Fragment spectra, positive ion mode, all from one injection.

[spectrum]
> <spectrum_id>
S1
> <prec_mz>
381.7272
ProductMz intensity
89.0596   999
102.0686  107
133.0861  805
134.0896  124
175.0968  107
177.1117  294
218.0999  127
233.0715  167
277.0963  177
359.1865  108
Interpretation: By mass alone: 89.0596 C4H9O2+. No confident formula. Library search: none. Observed at 216 s.

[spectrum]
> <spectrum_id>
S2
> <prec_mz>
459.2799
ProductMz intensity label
84.0823   48
87.0440   76        C4H7O2+
89.0599   871       C4H9O2+ (piece *CCOCCO)
129.1039  70
133.0862  999       C6H13O3+ (piece *CCOCCOCCO)
134.0889  84
177.1125  239       C8H17O4+ (piece *CCOCCOCCOCCO)
215.1379  49
Interpretation: [M+H]+ of C20H42O11, probably decaethylene glycol, OCCOCCOCCOCCOCCOCCOCCOCCOCCOCCO. Class: Organooxygen compounds. Observed at 185 s.
Possible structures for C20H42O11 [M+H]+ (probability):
  decaethylene glycol, OCCOCCOCCOCCOCCOCCOCCOCCOCCOCCO 88%
  other 12%

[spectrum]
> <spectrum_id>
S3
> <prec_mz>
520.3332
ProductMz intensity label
89.0600   973       C4H9O2+ (piece *CCOCCO)
129.1034  509
133.0864  999       C6H13O3+ (piece *CCOCCOCCO)
173.1292  242
177.1110  497       C8H17O4+ (piece *CCOCCOCCOCCO)
187.1097  255
200.1384  199
201.1235  825
229.1184  161
312.1532  171
Interpretation: [M+NH4]+ of C22H46O12, probably undecaethylene glycol, OCCOCCOCCOCCOCCOCCOCCOCCOCCOCCOCCO. This scan alone may not settle the call. Observed at 193 s.
Possible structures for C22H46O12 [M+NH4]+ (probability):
  undecaethylene glycol, OCCOCCOCCOCCOCCOCCOCCOCCOCCOCCOCCO 79%
  CCOC(O)COCCOCCOCCOCCOCCOCCOCCOCCOCCO 5%
  other 16%

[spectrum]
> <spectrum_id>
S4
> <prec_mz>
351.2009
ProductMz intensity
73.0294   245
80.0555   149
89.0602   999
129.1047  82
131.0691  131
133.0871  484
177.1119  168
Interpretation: Tentative formulas, best first: C16H31O8+, score 0.71. If right, neutral C16H30O8, [M+H]+. Under C16H31O8+: assigned ions: 177.1119 C8H17O4+, 133.0871 C6H13O3+, 131.0691 C6H11O3+, 89.0602 C4H9O2+, 73.0294 C3H5O2+. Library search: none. Observed at 212 s.

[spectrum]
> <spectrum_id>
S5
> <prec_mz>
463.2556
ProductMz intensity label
72.0813   317       C4H10N+
112.1124  306       C7H14N+
129.1025  263       C6H13N2O+
202.1221  402       C13H16NO+
231.1030  520       C14H15O3+
248.1287  999       C14H18NO3+
275.1389  264       C15H19N2O3+
347.1639  253       C21H21N3O2+•
420.2139  577       C21H30N3O6+
446.2300  357       C23H32N3O6+
Interpretation: C23H35N4O6+; most likely C23H34N4O6 as [M+H]+. No structure assigned. Observed at 190 s.

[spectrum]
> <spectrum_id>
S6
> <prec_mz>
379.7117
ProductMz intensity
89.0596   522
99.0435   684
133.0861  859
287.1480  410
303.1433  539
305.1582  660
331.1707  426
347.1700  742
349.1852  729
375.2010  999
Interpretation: By mass alone: 89.0596 C4H9O2+. No confident formula. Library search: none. Observed at 211 s.

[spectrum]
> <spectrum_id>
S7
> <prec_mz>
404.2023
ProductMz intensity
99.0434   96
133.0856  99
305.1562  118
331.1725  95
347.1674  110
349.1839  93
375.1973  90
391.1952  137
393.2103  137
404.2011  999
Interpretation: Best ion formula, uncertain: C20H31NNaO6+. This ion alone may not settle the call. Observed at 215 s.

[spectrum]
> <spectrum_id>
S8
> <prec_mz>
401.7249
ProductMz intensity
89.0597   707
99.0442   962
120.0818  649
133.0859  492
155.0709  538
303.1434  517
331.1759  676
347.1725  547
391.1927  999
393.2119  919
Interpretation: By mass alone: 155.0709 C8H11O3+, 120.0818 C8H10N+, 89.0597 C4H9O2+. No confident formula. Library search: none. Observed at 215 s.

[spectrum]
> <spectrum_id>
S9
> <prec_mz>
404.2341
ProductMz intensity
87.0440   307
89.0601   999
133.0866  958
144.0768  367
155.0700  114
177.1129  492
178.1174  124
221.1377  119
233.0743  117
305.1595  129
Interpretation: By mass alone: 133.0866 C6H13O3+, 89.0601 C4H9O2+, 87.0440 C4H7O2+. No confident formula. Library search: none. Observed at 219 s.

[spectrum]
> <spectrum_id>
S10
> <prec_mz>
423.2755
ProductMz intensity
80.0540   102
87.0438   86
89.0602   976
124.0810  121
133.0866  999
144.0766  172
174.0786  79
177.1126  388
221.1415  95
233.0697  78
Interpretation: By mass alone: 133.0866 C6H13O3+, 89.0602 C4H9O2+, 87.0438 C4H7O2+. No confident formula. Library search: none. Observed at 223 s.

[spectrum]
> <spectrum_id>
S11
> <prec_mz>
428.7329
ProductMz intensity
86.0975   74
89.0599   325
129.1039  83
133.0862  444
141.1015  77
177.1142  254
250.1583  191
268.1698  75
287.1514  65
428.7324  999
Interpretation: By mass alone: 89.0599 C4H9O2+, 86.0975 C5H12N+. No confident formula. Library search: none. Observed at 224 s.

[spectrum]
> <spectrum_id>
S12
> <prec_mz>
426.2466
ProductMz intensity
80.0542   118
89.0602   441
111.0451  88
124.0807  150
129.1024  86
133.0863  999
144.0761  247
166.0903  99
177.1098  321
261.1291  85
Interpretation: By mass alone: 144.0761 C5H10N3O2+, 111.0451 C6H7O2+, 89.0602 C4H9O2+. No confident formula. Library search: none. Observed at 222 s.

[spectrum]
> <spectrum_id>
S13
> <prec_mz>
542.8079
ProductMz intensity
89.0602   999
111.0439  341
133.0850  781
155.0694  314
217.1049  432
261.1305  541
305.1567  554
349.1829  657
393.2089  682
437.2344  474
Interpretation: By mass alone: 89.0602 C4H9O2+. No confident formula. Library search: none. Observed at 222 s.

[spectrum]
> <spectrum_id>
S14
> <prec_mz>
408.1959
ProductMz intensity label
84.0810   217       C5H10N+
108.0440  155       C6H6NO+
120.0820  138       C8H10N+
125.1077  999       C7H13N2+
146.0972  257       C10H12N+
156.0115  719       C6H6NO2S+
174.1276  134       C12H16N+
176.1443  112       C12H18N+
234.1720  248       C14H22N2O+•
390.1826  294       C20H28N3O3S+
Interpretation: Tentatively CC(C)(O)CN(CC(O)C(N)Cc1ccccc1)S(=O)(=O)c1ccc(N)cc1 (C20H29N3O4S, [M+H]+). Class: Benzene and substituted derivatives. Observed at 210 s.
Possible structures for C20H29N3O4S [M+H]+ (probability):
  CC(C)(O)CN(CC(O)C(N)Cc1ccccc1)S(=O)(=O)c1ccc(N)cc1 53%
  other 47%

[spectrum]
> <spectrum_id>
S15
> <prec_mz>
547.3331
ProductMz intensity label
87.0442   93        C4H7O2+
89.0602   779       C4H9O2+
90.0633   48
129.1005  43
133.0862  999       C6H13O3+
134.0895  109
136.0764  104
175.0965  45        C8H15O4+
177.1120  314       C8H17O4+
215.1385  137
Interpretation: Tentatively dodecaethylene glycol, OCCOCCOCCOCCOCCOCCOCCOCCOCCOCCOCCOCCO (C24H50O13, [M+H]+). Class: Organooxygen compounds. Observed at 197 s.
Possible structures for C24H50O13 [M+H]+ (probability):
  dodecaethylene glycol, OCCOCCOCCOCCOCCOCCOCCOCCOCCOCCOCCOCCO 68%
  other 32%

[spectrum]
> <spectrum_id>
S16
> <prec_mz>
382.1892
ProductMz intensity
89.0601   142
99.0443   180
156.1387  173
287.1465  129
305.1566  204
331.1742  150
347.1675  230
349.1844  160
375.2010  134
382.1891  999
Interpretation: By mass alone: 89.0601 C4H9O2+. No confident formula. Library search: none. Observed at 210 s.

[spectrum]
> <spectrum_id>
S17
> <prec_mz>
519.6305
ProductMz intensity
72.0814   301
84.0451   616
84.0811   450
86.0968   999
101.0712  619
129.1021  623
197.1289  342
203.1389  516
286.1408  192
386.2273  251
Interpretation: By mass alone: 101.0712 C4H9N2O+, 86.0968 C5H12N+, 84.0811 C5H10N+, 84.0451 C4H6NO+, 72.0814 C4H10N+. No confident formula. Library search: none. Observed at 188 s.

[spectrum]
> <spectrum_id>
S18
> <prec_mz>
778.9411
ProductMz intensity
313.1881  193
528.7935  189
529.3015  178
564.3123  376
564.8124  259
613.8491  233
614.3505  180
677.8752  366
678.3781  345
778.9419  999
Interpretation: No confident formula. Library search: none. Observed at 189 s.

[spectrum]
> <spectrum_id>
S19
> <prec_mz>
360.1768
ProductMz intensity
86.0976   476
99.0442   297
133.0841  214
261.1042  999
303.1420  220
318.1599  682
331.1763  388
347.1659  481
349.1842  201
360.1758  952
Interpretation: By mass alone: 86.0976 C5H12N+. No confident formula. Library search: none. Observed at 205 s.

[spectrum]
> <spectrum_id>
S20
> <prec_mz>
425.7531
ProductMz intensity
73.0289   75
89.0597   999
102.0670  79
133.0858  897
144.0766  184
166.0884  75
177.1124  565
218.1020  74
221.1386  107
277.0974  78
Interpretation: By mass alone: 89.0597 C4H9O2+, 73.0289 C3H5O2+. No confident formula. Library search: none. Observed at 223 s.

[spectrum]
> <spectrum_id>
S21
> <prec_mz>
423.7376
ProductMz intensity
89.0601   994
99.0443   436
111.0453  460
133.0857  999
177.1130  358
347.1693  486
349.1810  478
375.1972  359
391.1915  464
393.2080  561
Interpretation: By mass alone: 111.0453 C6H7O2+, 89.0601 C4H9O2+. No confident formula. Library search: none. Observed at 218 s.

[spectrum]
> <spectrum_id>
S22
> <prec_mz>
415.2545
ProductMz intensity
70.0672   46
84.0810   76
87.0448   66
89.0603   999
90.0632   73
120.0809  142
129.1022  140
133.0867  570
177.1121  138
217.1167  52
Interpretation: By mass alone: 133.0867 C6H13O3+, 120.0809 C8H10N+, 89.0603 C4H9O2+, 87.0448 C4H7O2+, 84.0810 C5H10N+. No confident formula. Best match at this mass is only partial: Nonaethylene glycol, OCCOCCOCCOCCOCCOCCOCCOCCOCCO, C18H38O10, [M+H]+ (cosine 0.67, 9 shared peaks). Observed at 177 s.

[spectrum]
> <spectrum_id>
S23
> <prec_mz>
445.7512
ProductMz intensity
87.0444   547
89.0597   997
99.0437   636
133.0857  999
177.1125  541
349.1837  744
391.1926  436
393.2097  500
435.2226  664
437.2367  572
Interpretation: By mass alone: 89.0597 C4H9O2+, 87.0444 C4H7O2+. No confident formula. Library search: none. Observed at 221 s.

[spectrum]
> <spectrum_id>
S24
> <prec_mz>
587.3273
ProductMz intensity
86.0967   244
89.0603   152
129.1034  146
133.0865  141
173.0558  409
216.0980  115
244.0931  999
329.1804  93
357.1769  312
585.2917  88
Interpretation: By mass alone: 133.0865 C6H13O3+, 129.1034 C6H13N2O+, 89.0603 C4H9O2+, 86.0967 C5H12N+. No confident formula. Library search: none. Observed at 196 s.

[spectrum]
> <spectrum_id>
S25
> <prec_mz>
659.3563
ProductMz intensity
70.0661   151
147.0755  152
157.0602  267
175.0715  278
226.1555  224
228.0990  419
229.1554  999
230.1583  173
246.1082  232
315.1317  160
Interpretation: By mass alone: 147.0755 C5H11N2O3+, 70.0661 C4H8N+. No confident formula. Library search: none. Observed at 213 s.

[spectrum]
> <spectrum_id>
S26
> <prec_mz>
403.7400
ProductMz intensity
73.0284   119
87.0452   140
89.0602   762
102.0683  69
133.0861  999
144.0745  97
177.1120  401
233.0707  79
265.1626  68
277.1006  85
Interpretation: By mass alone: 89.0602 C4H9O2+, 87.0452 C4H7O2+, 73.0284 C3H5O2+. No confident formula. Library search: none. Observed at 219 s.

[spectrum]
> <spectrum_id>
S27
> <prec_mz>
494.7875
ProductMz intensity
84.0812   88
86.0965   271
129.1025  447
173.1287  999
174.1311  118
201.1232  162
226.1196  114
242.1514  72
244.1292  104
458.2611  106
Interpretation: By mass alone: 86.0965 C5H12N+, 84.0812 C5H10N+. No confident formula. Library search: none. Observed at 195 s.

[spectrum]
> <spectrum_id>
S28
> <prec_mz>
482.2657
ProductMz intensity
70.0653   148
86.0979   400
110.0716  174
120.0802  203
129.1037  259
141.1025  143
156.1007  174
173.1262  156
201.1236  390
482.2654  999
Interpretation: By mass alone: 70.0653 C4H8N+. No confident formula. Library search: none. Observed at 188 s.

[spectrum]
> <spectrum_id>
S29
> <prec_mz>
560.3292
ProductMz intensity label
89.0618   394
111.0433  349       C6H7O2+
120.0811  302
125.0597  399       C7H9O2+
129.1030  999
133.0862  894       C6H13O3+
155.0726  593       C11H9N+•
177.1129  527       C8H17O4+
201.1249  310
543.2989  406       C24H47O13+
Interpretation: Composition C24H50NO13+; not identified further. This scan alone may not settle the call. Observed at 191 s.

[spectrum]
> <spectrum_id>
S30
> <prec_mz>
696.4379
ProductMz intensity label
89.0598   532       C4H9O2+ (piece *CCOCCO)
131.0708  69        C6H11O3+
133.0862  999       C6H13O3+ (piece *CCOCCOCCO)
134.0893  97
177.1131  388       C8H17O4+ (piece *CCOCCOCCOCCO)
221.1382  108       C10H21O5+ (piece *CCOCCOCCOCCOCCO)
265.1663  82        C12H25O6+ (piece *CCOCCOCCOCCOCCOCCO)
679.4125  200       C30H63O16+
680.4125  67
696.4349  113       C30H66NO16+ (precursor)
Interpretation: [M+NH4]+ of C30H62O16, probably HO-PEG15-OH, OCCOCCOCCOCCOCCOCCOCCOCCOCCOCCOCCOCCOCCOCCOCCO. Class: Organooxygen compounds. Observed at 212 s.
Possible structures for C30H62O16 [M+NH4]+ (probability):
  HO-PEG15-OH, OCCOCCOCCOCCOCCOCCOCCOCCOCCOCCOCCOCCOCCOCCOCCO 75%
  other 25%

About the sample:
Organism or sample type: Homo sapiens
Acquired on: maXis
Preparation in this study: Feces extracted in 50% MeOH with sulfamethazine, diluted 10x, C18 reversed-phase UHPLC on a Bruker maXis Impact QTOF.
Treatment: with buffer
Clinical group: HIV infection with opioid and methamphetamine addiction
Extract: 50% methanol
Method: C18 RP-UHPLC, Bruker maXis Impact
Material: feces
Data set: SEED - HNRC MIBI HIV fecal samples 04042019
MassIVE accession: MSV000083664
